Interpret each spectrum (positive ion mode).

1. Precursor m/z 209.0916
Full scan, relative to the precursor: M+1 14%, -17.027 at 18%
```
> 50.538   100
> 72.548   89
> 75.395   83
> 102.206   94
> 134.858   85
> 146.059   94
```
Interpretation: Best ion formula, uncertain: C10H13N2O3+. A better scan would help confirm this. Much of the strong signal is not assigned to this ion. RT 321 s. Collision energy 50.

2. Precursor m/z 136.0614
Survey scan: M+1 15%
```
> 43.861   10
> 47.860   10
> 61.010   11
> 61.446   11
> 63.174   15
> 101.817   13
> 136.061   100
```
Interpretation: Composition C5H6N5+; not identified further. A better scan would help confirm this. RT 319 s. Collision energy 50.

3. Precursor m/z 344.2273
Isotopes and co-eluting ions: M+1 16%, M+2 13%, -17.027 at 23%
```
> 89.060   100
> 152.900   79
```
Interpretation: Likely heptaethylene glycol, OCCOCCOCCOCCOCCOCCOCCO (C14H30O8, [M+NH4]+). A better scan would help confirm this. Estimated probability 0.71. RT 321 s. Collision energy 50.
Chance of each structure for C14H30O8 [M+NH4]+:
71% heptaethylene glycol, OCCOCCOCCOCCOCCOCCOCCO
29% something else
Fragment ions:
m/z 89.060 C4H9O2+

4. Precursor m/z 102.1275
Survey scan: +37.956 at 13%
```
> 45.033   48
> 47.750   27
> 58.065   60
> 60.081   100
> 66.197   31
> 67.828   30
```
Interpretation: Composition C6H16N+; not identified further. Estimated probability 1.00. RT 319 s. Collision energy 50.
Fragment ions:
m/z 58.065 C3H8N+ loss of C3H8
m/z 60.081 C3H10N+ loss of C3H6

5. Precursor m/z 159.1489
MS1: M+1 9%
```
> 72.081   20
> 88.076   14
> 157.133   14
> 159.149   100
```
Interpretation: C8H19N2O+; most likely C8H18N2O as [M+H]+. No structure assigned. Estimated probability 0.88. RT 322 s. Collision energy 50.
Fragment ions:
m/z 72.081 C4H10N+ loss of C4H9NO
m/z 88.076 C4H10NO+ loss of C4H9N
m/z 159.149 C8H19N2O+ (precursor)

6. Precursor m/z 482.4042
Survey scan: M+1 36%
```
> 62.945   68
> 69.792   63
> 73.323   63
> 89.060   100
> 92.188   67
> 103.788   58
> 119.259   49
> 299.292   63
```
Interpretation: Best ion formula, uncertain: C25H56NO7+. A better scan would help confirm this. Much of the strong signal is not assigned to this ion. RT 321 s. Collision energy 50.

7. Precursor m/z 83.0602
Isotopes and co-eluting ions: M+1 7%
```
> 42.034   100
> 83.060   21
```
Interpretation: Composition C4H7N2+; not identified further. A better scan would help confirm this. Estimated probability 0.98. RT 321 s. Collision energy 50.
Fragment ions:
m/z 42.034 C2H4N+ loss of C2H3N
m/z 83.060 C4H7N2+ (precursor)

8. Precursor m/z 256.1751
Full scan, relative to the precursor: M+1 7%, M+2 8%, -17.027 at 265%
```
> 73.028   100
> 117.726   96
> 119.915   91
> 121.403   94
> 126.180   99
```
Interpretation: Composition C10H26NO6+; not identified further. This ion alone may not settle the call. Much of the strong signal is not assigned to this ion. RT 320 s. Collision energy 50.

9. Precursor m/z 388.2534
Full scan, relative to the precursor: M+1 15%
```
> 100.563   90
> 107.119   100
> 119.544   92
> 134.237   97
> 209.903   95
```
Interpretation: Best ion formula, uncertain: C16H38NO9+. A better scan would help confirm this. Much of the strong signal is not assigned to this ion. RT 319 s. Collision energy 50.

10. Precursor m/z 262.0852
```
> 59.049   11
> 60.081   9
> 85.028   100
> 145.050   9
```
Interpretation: Tentative formulas, best first: C9H16N3O4S+ (100% of fragment height); C17H12NO2+ (74% of fragment height). If C9H16N3O4S+: fragment formulas: 145.050 C6H9O4+, 85.028 C4H5O2+, 60.081 C3H10N+, 59.049 C3H7O+. The spectrum may be mixed. RT 319 s. Collision energy 50.

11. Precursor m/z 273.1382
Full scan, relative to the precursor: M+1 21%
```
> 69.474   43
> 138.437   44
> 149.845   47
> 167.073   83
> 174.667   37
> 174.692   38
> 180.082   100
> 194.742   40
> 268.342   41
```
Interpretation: Composition C19H17N2+; not identified further. A better scan would help confirm this. Much of the strong signal is not assigned to this ion. RT 321 s. Collision energy 50.

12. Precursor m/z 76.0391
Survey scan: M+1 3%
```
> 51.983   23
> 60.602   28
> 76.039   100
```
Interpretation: Composition C2H6NO2+; not identified further. A better scan would help confirm this. RT 321 s. Collision energy 50.

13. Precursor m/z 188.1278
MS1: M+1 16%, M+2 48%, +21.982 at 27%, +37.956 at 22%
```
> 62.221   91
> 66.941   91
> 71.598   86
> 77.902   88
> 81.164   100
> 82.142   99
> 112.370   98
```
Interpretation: Composition C9H18NO3+; not identified further. A better scan would help confirm this. Much of the strong signal is not assigned to this ion. RT 320 s. Collision energy 50.

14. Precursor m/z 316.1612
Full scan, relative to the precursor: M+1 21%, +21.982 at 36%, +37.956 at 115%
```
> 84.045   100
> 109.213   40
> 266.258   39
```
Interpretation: C12H22N5O5+; most likely C12H21N5O5 as [M+H]+. No structure assigned. A better scan would help confirm this. Estimated probability 0.72. RT 320 s. Collision energy 50.
Chance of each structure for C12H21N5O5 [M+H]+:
33% N2-Acetyl-glutaminyl-glutamamide, CC(=O)NC(CCC(N)=O)C(=O)NC(CCC(N)=O)C(N)=O
67% something else
Fragment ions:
m/z 84.045 C4H6NO+

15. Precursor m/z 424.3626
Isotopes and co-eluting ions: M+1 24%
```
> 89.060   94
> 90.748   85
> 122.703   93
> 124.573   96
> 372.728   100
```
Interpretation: Best ion formula, uncertain: C22H50NO6+. A better scan would help confirm this. Much of the strong signal is not assigned to this ion. RT 320 s. Collision energy 50.

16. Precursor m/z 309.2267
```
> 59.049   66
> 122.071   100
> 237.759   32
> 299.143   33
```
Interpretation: Best ion formula, uncertain: C15H33O6+. A better scan would help confirm this. The spectrum may be mixed. RT 320 s. Collision energy 50.

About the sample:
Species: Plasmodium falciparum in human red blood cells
Instrument: Thermo Orbitrap Exploris 240
Material: red blood cells
Strain: PfD7-GFP
Health: infected
Treatment: vehicle (DMSO)
Time: 12 h
This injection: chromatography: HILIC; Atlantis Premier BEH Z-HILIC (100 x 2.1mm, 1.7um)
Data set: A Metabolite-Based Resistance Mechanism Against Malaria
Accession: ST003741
